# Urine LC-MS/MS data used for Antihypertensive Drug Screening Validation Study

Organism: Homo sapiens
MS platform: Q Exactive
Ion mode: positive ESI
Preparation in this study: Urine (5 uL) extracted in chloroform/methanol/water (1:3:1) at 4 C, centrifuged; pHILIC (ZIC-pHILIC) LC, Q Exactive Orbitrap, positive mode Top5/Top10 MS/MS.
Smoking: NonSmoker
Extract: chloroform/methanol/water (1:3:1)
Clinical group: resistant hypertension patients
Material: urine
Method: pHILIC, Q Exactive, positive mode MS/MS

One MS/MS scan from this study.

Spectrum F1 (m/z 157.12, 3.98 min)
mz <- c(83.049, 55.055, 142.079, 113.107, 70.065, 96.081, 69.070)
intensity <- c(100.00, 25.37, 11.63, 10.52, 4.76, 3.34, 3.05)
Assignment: Low-mass fragments fit 113.107 C6H13N2+, 83.049 C5H7O+. Formula: undetermined. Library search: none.
